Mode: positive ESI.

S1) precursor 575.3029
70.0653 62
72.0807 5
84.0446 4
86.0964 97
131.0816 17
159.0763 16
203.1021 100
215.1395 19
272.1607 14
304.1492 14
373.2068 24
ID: Fragments with one fitting formula: 159.0763 C6H11N2O3+, 86.0964 C5H12N+, 70.0653 C4H8N+. Elutes at 55 s.

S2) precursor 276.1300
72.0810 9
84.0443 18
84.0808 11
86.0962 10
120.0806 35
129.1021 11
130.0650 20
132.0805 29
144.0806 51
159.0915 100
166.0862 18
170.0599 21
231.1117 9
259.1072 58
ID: Fragments with one fitting formula: 132.0805 C9H10N+, 120.0806 C8H10N+, 86.0962 C5H12N+, 84.0808 C5H10N+, 84.0443 C4H6NO+, 72.0810 C4H10N+. Elutes at 59 s.

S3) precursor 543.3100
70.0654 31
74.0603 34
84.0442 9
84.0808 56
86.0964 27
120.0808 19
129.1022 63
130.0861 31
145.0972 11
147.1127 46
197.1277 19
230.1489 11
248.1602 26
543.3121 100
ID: C24H43N6O8+; most likely C24H42N6O8 as [M+H]+. No structure assigned. Elutes at 63 s.
Peak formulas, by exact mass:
543.3121 = C24H43N6O8+ precursor
248.1602 = C10H22N3O4+
230.1489 = C10H20N3O3+
197.1277 = C10H17N2O2+
147.1127 = C6H15N2O2+
145.0972 = C6H13N2O2+
130.0861 = C6H12NO2+
129.1022 = C6H13N2O+
120.0808 = C8H10N+
86.0964 = C5H12N+
84.0808 = C5H10N+
84.0442 = C4H6NO+
74.0603 = C3H8NO+
70.0654 = C4H8N+
Candidates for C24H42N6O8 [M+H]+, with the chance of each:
CC(C)CC(NC(=O)C1CCC(=O)N1)C(=O)NC(C)C(=O)NC(C(=O)NC(CCCCN)C(=O)O)C(C)O (in silico), p=11%
not listed, p=89%

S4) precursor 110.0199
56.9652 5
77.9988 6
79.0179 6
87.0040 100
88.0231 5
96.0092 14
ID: Probably not a sample metabolite as such: magnesium adduct ion, MgC2H4N3O+. Elutes at 63 s.

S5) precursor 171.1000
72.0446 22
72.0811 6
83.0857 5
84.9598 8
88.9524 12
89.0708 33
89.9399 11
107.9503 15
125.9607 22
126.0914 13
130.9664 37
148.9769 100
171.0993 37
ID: Tentative composition C7H16NaO3+. Another ion of the same compound would help confirm this. Much of the strong signal is not assigned to this ion. Elutes at 78 s.

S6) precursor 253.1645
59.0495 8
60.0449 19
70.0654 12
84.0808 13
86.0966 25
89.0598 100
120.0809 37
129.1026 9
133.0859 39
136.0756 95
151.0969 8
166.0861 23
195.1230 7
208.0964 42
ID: Fragments with one fitting formula: 129.1026 C6H13N2O+, 120.0809 C8H10N+, 89.0598 C4H9O2+, 86.0966 C5H12N+, 84.0808 C5H10N+, 70.0654 C4H8N+, 60.0449 C2H6NO+, 59.0495 C3H7O+. Elutes at 86 s.

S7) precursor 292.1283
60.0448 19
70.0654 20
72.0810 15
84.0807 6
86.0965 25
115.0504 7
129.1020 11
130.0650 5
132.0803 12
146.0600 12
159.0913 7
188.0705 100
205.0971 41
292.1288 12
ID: Likely NC(CO)C(=O)NC(Cc1c[nH]c2ccccc12)C(=O)O or a close isomer (C14H17N3O4, [M+H]+). Likely class: Carboxylic acids and derivatives. Elutes at 87 s.
Peak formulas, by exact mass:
292.1288 = C14H18N3O4+ precursor
205.0971 = C11H13N2O2+ loss of C3H5NO2
188.0705 = C11H10NO2+ loss of C3H8N2O2
159.0913 = C10H11N2+ loss of C4H7NO4
146.0600 = C9H8NO+ loss of C5H10N2O3
132.0803 = C9H10N+ loss of C5H8N2O4
130.0650 = C9H8N+ loss of C5H10N2O4
129.1020 = C6H13N2O+ loss of C8H5NO3
115.0504 = C4H7N2O2+ loss of C10H11NO2
86.0965 = C5H12N+
84.0807 = C5H10N+
72.0810 = C4H10N+
70.0654 = C4H8N+
60.0448 = C2H6NO+
Candidates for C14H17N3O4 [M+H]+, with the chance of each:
NC(CO)C(=O)NC(Cc1c[nH]c2ccccc12)C(=O)O, p=73%
not listed, p=27%

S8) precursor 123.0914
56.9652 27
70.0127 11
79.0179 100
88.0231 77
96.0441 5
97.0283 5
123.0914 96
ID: Tentative composition C7H11N2+. A better scan would help confirm this. Much of the strong signal is not assigned to this ion. Elutes at 94 s.

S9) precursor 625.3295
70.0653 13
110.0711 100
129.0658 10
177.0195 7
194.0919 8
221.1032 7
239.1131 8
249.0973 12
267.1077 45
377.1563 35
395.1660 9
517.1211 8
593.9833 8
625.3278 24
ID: C27H45N8O9+; most likely C27H44N8O9 as [M+H]+. No structure assigned. A better scan would help confirm this. Elutes at 94 s.
Peak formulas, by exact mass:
625.3278 = C27H45N8O9+ precursor
395.1660 = C16H23N6O6+
221.1032 = C10H13N4O2+
194.0919 = C9H12N3O2+
129.0658 = C5H9N2O2+
110.0711 = C5H8N3+
70.0653 = C4H8N+

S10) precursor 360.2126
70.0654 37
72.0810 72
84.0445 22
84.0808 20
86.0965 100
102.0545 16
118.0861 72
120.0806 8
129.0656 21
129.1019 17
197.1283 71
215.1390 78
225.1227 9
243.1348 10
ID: Tentatively Glu-Ile-Val, CCC(C)C(NC(=O)C(N)CCC(=O)O)C(=O)NC(C(=O)O)C(C)C or a related isomer (C16H29N3O6, [M+H]+). Likely class: Polypeptides. Elutes at 95 s.
Peak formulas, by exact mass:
243.1348 = C11H19N2O4+ loss of C5H11NO2
225.1227 = C11H17N2O3+ loss of C5H13NO3
215.1390 = C10H19N2O3+ loss of C6H11NO3
197.1283 = C10H17N2O2+ loss of C6H13NO4
129.1019 = C6H13N2O+
129.0656 = C5H9N2O2+
120.0806 = C8H10N+
118.0861 = C5H12NO2+
102.0545 = C4H8NO2+
86.0965 = C5H12N+
84.0808 = C5H10N+
84.0445 = C4H6NO+
72.0810 = C4H10N+
70.0654 = C4H8N+
Candidates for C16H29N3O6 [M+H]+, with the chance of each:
Glu-Ile-Val, CCC(C)C(NC(=O)C(N)CCC(=O)O)C(=O)NC(C(=O)O)C(C)C, p=34%
Glu-Leu-Val, CC(C)CC(NC(=O)C(N)CCC(=O)O)C(=O)NC(C(=O)O)C(C)C, p=9%
not listed, p=57%

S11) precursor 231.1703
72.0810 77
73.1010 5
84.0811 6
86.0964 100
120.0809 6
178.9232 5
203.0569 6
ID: Tentatively ValylIsoleucine, CCC(C)C(NC(=O)C(N)C(C)C)C(=O)O or a related isomer (C11H22N2O3, [M+H]+). Likely class: Carboxylic acids and derivatives. Elutes at 104 s.
Peak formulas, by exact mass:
120.0809 = C8H10N+ loss of C3H13NO3
86.0964 = C5H12N+ loss of C6H11NO3
84.0811 = C5H10N+ loss of C6H13NO3
73.1010 = C5H13+ loss of C6H10N2O3
72.0810 = C4H10N+ loss of C7H13NO3

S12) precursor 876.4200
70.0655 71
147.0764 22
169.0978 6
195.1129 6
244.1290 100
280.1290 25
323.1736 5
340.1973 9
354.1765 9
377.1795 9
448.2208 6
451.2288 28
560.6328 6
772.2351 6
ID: Fragments with one fitting formula: 147.0764 C5H11N2O3+, 70.0655 C4H8N+. Elutes at 114 s.

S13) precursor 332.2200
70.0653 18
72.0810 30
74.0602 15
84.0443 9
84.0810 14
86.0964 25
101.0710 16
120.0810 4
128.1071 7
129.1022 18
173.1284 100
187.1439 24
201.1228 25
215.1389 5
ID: C15H30N3O5+; most likely C15H29N3O5 as [M+H]+. No structure assigned. Elutes at 114 s.
Peak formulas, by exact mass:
215.1389 = C10H19N2O3+ loss of C5H11NO2
201.1228 = C9H17N2O3+ loss of C6H13NO2
187.1439 = C9H19N2O2+ loss of C6H11NO3
173.1284 = C8H17N2O2+ loss of C7H13NO3
129.1022 = C6H13N2O+
128.1071 = C7H14NO+
120.0810 = C8H10N+
101.0710 = C4H9N2O+
86.0964 = C5H12N+
84.0810 = C5H10N+
84.0443 = C4H6NO+
74.0602 = C3H8NO+
72.0810 = C4H10N+
70.0653 = C4H8N+
Candidates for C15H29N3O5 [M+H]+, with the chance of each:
Thr-Val-Leu, CC(C)CC(NC(=O)C(NC(=O)C(N)C(C)O)C(C)C)C(=O)O, p=20%
Thr-Val-Ile, CCC(C)C(NC(=O)C(NC(=O)C(N)C(C)O)C(C)C)C(=O)O, p=14%
not listed, p=66%

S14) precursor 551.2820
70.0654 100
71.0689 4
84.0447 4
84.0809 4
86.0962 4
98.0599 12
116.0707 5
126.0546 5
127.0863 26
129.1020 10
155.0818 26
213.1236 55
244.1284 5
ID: Tentatively Valylphenylalanine, CC(C)C(N)C(=O)NC(Cc1ccccc1)C(=O)O or a related isomer (C14H20N2O3, [2M+Na]+). Another ion of the same compound would help confirm this. Elutes at 119 s.
Peak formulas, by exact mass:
244.1284 = C10H18N3O4+
213.1236 = C10H17N2O3+
155.0818 = C7H11N2O2+
129.1020 = C6H13N2O+
127.0863 = C6H11N2O+
126.0546 = C6H8NO2+
116.0707 = C5H10NO2+
98.0599 = C5H8NO+
86.0962 = C5H12N+
84.0809 = C5H10N+
84.0447 = C4H6NO+
70.0654 = C4H8N+

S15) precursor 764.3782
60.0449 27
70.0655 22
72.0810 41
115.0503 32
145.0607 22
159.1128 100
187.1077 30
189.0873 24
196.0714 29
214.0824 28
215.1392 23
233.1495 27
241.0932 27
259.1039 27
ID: Fragments with one fitting formula: 145.0607 C5H9N2O3+, 115.0503 C4H7N2O2+, 72.0810 C4H10N+, 70.0655 C4H8N+, 60.0449 C2H6NO+. Elutes at 121 s.

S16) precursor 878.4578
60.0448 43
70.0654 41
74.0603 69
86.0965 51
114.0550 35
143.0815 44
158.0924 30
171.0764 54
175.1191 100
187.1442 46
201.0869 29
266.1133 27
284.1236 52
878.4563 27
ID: Fragments with one fitting formula: 171.0764 C7H11N2O3+, 143.0815 C6H11N2O2+, 114.0550 C5H8NO2+, 86.0965 C5H12N+, 74.0603 C3H8NO+, 70.0654 C4H8N+, 60.0448 C2H6NO+. Elutes at 123 s.

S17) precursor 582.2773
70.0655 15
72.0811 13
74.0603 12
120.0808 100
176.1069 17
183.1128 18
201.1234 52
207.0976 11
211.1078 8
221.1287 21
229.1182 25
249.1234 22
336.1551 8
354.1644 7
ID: Fragments with one fitting formula: 120.0808 C8H10N+, 74.0603 C3H8NO+, 72.0811 C4H10N+, 70.0655 C4H8N+. Elutes at 124 s.

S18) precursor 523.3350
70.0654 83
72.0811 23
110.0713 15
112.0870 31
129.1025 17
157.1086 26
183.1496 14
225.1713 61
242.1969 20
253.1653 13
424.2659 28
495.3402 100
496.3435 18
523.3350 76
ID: Mass differences fit CO to 495.3402. Fragments with one fitting formula: 129.1025 C6H13N2O+, 72.0811 C4H10N+, 70.0654 C4H8N+. Elutes at 128 s.

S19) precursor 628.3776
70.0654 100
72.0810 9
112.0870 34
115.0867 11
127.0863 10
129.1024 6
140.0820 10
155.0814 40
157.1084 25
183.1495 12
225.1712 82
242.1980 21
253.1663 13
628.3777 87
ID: Fragments with one fitting formula: 129.1024 C6H13N2O+, 115.0867 C5H11N2O+, 72.0810 C4H10N+, 70.0654 C4H8N+. Elutes at 129 s.

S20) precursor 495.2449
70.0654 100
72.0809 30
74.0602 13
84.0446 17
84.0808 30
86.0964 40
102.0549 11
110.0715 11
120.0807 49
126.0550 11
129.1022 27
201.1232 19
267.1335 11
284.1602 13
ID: C23H35N4O8+; most likely C23H34N4O8 as [M+H]+. No structure assigned. Likely class: Polypeptides. A better scan would help confirm this. Elutes at 131 s.
Peak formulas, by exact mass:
284.1602 = C13H22N3O4+
267.1335 = C13H19N2O4+
201.1232 = C9H17N2O3+
129.1022 = C6H13N2O+
126.0550 = C6H8NO2+
120.0807 = C8H10N+
110.0715 = C5H8N3+
102.0549 = C4H8NO2+
86.0964 = C5H12N+
84.0808 = C5H10N+
84.0446 = C4H6NO+
74.0602 = C3H8NO+
72.0809 = C4H10N+
70.0654 = C4H8N+

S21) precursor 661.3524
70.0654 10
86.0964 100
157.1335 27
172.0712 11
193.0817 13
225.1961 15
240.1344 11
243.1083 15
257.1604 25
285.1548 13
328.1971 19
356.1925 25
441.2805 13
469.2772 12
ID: Fragments with one fitting formula: 172.0712 C6H10N3O3+, 86.0964 C5H12N+, 70.0654 C4H8N+. Elutes at 131 s.

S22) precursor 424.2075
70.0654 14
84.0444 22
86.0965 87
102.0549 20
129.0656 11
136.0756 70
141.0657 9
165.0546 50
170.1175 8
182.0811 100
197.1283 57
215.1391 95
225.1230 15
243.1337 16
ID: Tentatively Glu-Leu-Tyr, CC(C)CC(NC(=O)C(N)CCC(=O)O)C(=O)NC(Cc1ccc(O)cc1)C(=O)O or a related isomer (C20H29N3O7, [M+H]+). Likely class: Polypeptides. Elutes at 132 s.
Peak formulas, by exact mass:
243.1337 = C11H19N2O4+ loss of C9H11NO3
225.1230 = C11H17N2O3+ loss of C9H13NO4
215.1391 = C10H19N2O3+
197.1283 = C10H17N2O2+
182.0811 = C9H12NO3+
170.1175 = C9H16NO2+
165.0546 = C9H9O3+
141.0657 = C6H9N2O2+
136.0756 = C8H10NO+
129.0656 = C5H9N2O2+
102.0549 = C4H8NO2+
86.0965 = C5H12N+
84.0444 = C4H6NO+
70.0654 = C4H8N+
Candidates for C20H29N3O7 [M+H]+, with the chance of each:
Glu-Leu-Tyr, CC(C)CC(NC(=O)C(N)CCC(=O)O)C(=O)NC(Cc1ccc(O)cc1)C(=O)O, p=8%
Glu-Ile-Tyr, CCC(C)C(NC(=O)C(N)CCC(=O)O)C(=O)NC(Cc1ccc(O)cc1)C(=O)O, p=5%
not listed, p=87%

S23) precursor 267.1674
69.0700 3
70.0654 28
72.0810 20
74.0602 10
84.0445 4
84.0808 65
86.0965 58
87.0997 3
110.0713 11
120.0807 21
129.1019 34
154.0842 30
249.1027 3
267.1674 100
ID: Tentatively Leucylleucine, CC(C)CC(N)C(=O)NC(CC(C)C)C(=O)O or a related isomer (C12H24N2O3, [M+Na]+). Likely class: Carboxylic acids and derivatives. Elutes at 132 s.
Peak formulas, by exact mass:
267.1674 = C12H24N2NaO3+ precursor
154.0842 = C6H13NNaO2+ loss of C6H11NO
129.1019 = C6H13N2O+ loss of C6H11NaO2
120.0807 = C8H10N+ loss of C4H14NNaO3
86.0965 = C5H12N+ loss of C7H12NNaO3
84.0808 = C5H10N+ loss of C7H14NNaO3
84.0445 = C4H6NO+ loss of C8H18NNaO2
74.0602 = C3H8NO+ loss of C9H16NNaO2
72.0810 = C4H10N+ loss of C8H14NNaO3
70.0654 = C4H8N+ loss of C8H16NNaO3
69.0700 = C5H9+ loss of C7H15N2NaO3
Candidates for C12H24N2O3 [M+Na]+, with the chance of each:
Isoleucylisoleucine, CCC(C)C(N)C(=O)NC(C(=O)O)C(C)CC, p=6%
H-Ile-Leu-OH, CCC(C)C(N)C(=O)NC(CC(C)C)C(=O)O, p=4%
Leucylleucine, CC(C)CC(N)C(=O)NC(CC(C)C)C(=O)O, p=4%
not listed, p=86%

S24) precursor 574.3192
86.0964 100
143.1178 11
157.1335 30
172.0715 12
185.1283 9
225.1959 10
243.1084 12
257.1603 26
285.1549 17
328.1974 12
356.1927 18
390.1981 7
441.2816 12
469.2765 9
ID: C24H44N7O9+; most likely C24H43N7O9 as [M+H]+. No structure assigned. Elutes at 133 s.
Peak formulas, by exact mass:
469.2765 = C21H37N6O6+ loss of C3H7NO3
390.1981 = C15H28N5O7+ loss of C9H16N2O2
257.1603 = C11H21N4O3+
225.1959 = C13H25N2O+
185.1283 = C9H17N2O2+
172.0715 = C6H10N3O3+
157.1335 = C8H17N2O+
143.1178 = C7H15N2O+
86.0964 = C5H12N+

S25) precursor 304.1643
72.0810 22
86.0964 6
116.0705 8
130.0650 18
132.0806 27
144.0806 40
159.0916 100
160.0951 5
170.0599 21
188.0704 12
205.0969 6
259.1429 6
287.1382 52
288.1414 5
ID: Likely tryptophylvaline, CC(C)C(NC(=O)C(N)Cc1c[nH]c2ccccc12)C(=O)O or a close isomer (C16H21N3O3, [M+H]+). Likely class: Carboxylic acids and derivatives. Elutes at 133 s.
Peak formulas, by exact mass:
287.1382 = C16H19N2O3+ loss of NH3
259.1429 = C15H19N2O2+ loss of CH3NO
205.0969 = C11H13N2O2+ loss of C5H9NO
188.0704 = C11H10NO2+ loss of C5H12N2O
170.0599 = C11H8NO+ loss of C5H14N2O2
159.0916 = C10H11N2+ loss of C6H11NO3
144.0806 = C10H10N+ loss of C6H12N2O3
132.0806 = C9H10N+ loss of C7H12N2O3
130.0650 = C9H8N+ loss of C7H14N2O3
116.0705 = C5H10NO2+ loss of C11H12N2O
86.0964 = C5H12N+
72.0810 = C4H10N+
Candidates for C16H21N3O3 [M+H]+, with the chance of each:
tryptophylvaline, CC(C)C(NC(=O)C(N)Cc1c[nH]c2ccccc12)C(=O)O, p=75%
not listed, p=25%

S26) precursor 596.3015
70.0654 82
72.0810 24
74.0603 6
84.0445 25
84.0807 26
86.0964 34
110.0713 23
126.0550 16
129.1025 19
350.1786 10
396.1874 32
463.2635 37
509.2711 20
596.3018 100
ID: C24H43N7NaO9+; most likely C24H43N7O9 as [M+Na]+. No structure assigned. Another ion of the same compound would help confirm this. Elutes at 134 s.
Peak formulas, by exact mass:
596.3018 = C24H43N7NaO9+ precursor
129.1025 = C6H13N2O+
126.0550 = C6H8NO2+
110.0713 = C5H8N3+
86.0964 = C5H12N+
84.0807 = C5H10N+
84.0445 = C4H6NO+
74.0603 = C3H8NO+
72.0810 = C4H10N+
70.0654 = C4H8N+

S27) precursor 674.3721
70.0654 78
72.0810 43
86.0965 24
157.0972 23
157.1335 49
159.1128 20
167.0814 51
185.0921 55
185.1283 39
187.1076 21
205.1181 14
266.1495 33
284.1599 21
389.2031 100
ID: Fragments with one fitting formula: 157.0972 C7H13N2O2+, 86.0965 C5H12N+, 72.0810 C4H10N+, 70.0654 C4H8N+. Elutes at 140 s.

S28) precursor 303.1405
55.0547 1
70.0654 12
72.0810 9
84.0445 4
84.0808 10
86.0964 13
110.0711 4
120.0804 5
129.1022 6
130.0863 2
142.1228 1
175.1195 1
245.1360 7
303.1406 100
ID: Fragments with one fitting formula: 120.0804 C8H10N+, 110.0711 C5H8N3+, 86.0964 C5H12N+, 84.0808 C5H10N+, 84.0445 C4H6NO+, 72.0810 C4H10N+, 70.0654 C4H8N+, 55.0547 C4H7+. Ranked ion formulas (unconfirmed): C10H19N6O5+ (97% of fragment height). Elutes at 143 s.

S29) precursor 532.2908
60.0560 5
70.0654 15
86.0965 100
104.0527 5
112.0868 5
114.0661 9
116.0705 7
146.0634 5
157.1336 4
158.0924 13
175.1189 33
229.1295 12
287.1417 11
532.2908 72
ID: C22H42N7O6S+; most likely C22H41N7O6S as [M+H]+. No structure assigned. Elutes at 145 s.
Peak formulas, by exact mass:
532.2908 = C22H42N7O6S+ precursor
229.1295 = C9H17N4O3+
175.1189 = C6H15N4O2+
158.0924 = C6H12N3O2+
157.1336 = C8H17N2O+
146.0634 = C6H12NOS+
116.0705 = C5H10NO2+
114.0661 = C4H8N3O+
112.0868 = C5H10N3+
104.0527 = C4H10NS+
86.0965 = C5H12N+
70.0654 = C4H8N+

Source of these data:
Species: Homo sapiens
Acquired on: Q Exactive
Time: waking
Material: saliva
Extract: 80% methanol
Project: SEED - Saliva Dataset
MassIVE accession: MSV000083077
